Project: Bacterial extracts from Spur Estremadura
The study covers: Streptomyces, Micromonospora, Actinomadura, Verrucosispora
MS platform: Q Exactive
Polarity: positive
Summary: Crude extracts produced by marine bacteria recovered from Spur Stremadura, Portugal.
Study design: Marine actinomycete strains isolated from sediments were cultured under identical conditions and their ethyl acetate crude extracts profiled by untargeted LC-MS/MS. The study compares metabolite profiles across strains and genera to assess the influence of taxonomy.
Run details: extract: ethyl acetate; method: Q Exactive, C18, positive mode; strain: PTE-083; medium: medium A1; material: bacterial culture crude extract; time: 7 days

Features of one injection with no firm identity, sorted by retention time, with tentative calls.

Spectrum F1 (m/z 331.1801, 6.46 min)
98.985 94
105.070 251 C8H9+
110.060 27
144.081 999 C10H10N+
188.107 302 C12H14NO+
200.107 184 C13H14NO+
214.122 436 C14H16NO+
331.180 441 C22H23N2O+ (precursor)
Ion formula probably C22H23N2O+. Likely class: Indoles and derivatives.
Possible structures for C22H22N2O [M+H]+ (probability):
  26% 3-[2-(1H-indol-3-yl)ethylamino]-5-phenylcyclohex-2-en-1-one, O=C1C=C(NCCc2c[nH]c3ccccc23)CC(c2ccccc2)C1
  74% something else

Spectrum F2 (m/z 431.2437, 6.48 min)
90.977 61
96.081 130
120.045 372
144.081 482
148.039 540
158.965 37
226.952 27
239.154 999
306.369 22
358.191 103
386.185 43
Low-mass fragments fit 144.081 C10H10N+, 96.081 C6H10N+. Candidate ion formulas, none certain: C26H31N4O2+ (75% of fragment height).

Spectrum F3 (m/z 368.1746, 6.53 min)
144.081 999 C10H10N+
156.081 28
225.102 665 C14H13N2O+
237.102 27
251.117 27
368.175 268 C24H22N3O+ (precursor)
Likely formula C24H21N3O ([M+H]+, ion C24H22N3O+).

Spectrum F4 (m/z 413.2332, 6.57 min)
144.081 986 C10H10N+
225.102 820 C14H13N2O+
237.102 30
251.117 28
368.175 999 C24H22N3O+
Ion formula probably C26H29N4O+.
Possible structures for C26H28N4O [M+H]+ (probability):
  11% CCN(CCc1c[nH]c2ccccc12)C(=O)c1cnc(C)nc1-c1ccc(C)c(C)c1
  89% something else

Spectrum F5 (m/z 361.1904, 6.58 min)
105.070 258 C8H9+
144.081 487 C10H10N+
162.055 41 C9H8NO2+
170.096 149 C12H12N+
182.096 29 C13H12N+
186.091 74 C12H12NO+
198.092 25 C13H12NO+
201.091 13
208.076 20 C14H10NO+
212.107 39 C14H14NO+
218.118 10
225.101 35
226.087 12
230.119 21 C14H16NO2+
238.110 18
239.118 65 C15H15N2O+
240.102 95 C15H14NO2+
255.113 14
317.164 16
329.164 409 C22H21N2O+
330.172 105 C22H22N2O+•
331.145 11
361.191 999 C23H25N2O2+ (precursor)
Ion formula probably C23H25N2O2+.

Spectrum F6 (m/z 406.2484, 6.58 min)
105.070 79 C8H9+
144.081 471 C10H10N+
170.096 55 C12H12N+
186.091 78 C12H12NO+
239.117 21
240.102 46 C15H14NO2+
329.164 476 C22H21N2O+
330.172 50
361.191 999 C23H25N2O2+
Likely formula C25H31N3O2 ([M+H]+, ion C25H32N3O2+).

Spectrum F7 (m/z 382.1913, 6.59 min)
144.081 832 C10H10N+
145.043 26
158.096 29
196.099 24
211.123 522 C14H15N2+
223.123 149 C15H15N2+
239.118 49 C15H15N2O+
354.196 999 C24H24N3+
382.192 126 C25H24N3O+ (precursor)
Likely formula C25H23N3O ([M+H]+, ion C25H24N3O+).

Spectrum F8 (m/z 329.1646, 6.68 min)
98.985 75
105.070 48 C8H9+
144.081 999 C10H10N+
186.091 147 C12H12NO+
329.164 223 C22H21N2O+ (precursor)
Ion formula probably C22H21N2O+.

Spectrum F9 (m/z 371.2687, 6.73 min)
81.070 50 C6H9+
100.076 56 C5H10NO+
123.117 94 C9H15+
132.080 27
144.081 999 C10H10N+
231.149 432 C14H19N2O+
284.202 67 C19H26NO+
294.053 31
371.269 329 C23H35N2O2+ (precursor)
Ion formula probably C23H35N2O2+.

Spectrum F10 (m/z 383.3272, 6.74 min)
81.070 23
91.055 20
93.070 26
95.086 30
97.077 52 C5H9N2+
99.081 24
109.101 20
137.096 37
144.081 107 C10H10N+
154.122 46 C9H16NO+
165.127 248 C11H17O+
173.132 45 C13H17+
191.143 81 C13H19O+
208.170 21
240.149 52
261.221 35
271.205 27
289.216 316
306.243 999 C19H32NO2+
306.318 32
383.328 70 C22H43N2O3+ (precursor)
Ion formula probably C22H43N2O3+. The call may need more than this one scan.

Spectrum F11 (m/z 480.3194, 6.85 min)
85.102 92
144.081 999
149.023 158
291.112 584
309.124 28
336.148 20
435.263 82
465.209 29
Low-mass fragments fit 144.081 C10H10N+, 85.102 C6H13+.

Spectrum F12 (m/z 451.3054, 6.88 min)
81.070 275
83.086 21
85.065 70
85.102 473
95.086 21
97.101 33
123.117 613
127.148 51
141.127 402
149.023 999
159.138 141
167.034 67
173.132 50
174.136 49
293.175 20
Candidate ion formulas, none certain: C26H43O6+ (87% of fragment height). If C26H43O6+: peaks explained: 173.132 C13H17+, 167.034 C8H7O4+, 159.138 C9H19O2+, 149.023 C8H5O3+, 141.127 C9H17O+, 127.148 C9H19+, 123.117 C9H15+, 85.102 C6H13+, 85.065 C5H9O+, 81.070 C6H9+.

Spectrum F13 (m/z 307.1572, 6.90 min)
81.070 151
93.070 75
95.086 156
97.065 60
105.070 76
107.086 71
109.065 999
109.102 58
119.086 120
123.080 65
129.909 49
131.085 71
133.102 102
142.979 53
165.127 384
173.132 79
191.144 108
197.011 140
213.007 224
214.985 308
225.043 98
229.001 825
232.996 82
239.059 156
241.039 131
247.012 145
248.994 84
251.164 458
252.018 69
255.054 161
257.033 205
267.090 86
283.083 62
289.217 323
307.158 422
Low-mass fragments fit 173.132 C13H17+, 133.102 C10H13+, 131.085 C10H11+, 119.086 C9H11+, 109.102 C8H13+, 109.065 C7H9O+, 107.086 C8H11+, 105.070 C8H9+, 97.065 C6H9O+, 95.086 C7H11+, 93.070 C7H9+, 81.070 C6H9+.

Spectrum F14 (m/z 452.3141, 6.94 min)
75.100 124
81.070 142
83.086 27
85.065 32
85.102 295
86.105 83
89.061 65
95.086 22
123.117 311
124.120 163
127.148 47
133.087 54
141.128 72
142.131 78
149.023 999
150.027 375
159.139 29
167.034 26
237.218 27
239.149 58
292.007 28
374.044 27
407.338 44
Low-mass fragments fit 141.128 C9H17O+, 133.087 C6H13O3+, 123.117 C9H15+, 85.102 C6H13+, 81.070 C6H9+.

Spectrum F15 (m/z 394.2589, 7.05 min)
85.065 999 C5H9O+
85.102 292 C6H13+
89.060 108
127.148 29
133.086 53
149.023 724 C8H5O3+
195.123 105 C8H19O5+
377.327 41
Likely formula C22H32O5 ([M+NH4]+, ion C22H36NO5+).
Possible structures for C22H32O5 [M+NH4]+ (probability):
  31% 1-O-nonyl 2-O-(oxolan-2-ylmethyl) benzene-1,2-dicarboxylate, CCCCCCCCCOC(=O)c1ccccc1C(=O)OCC1CCCO1
  69% something else
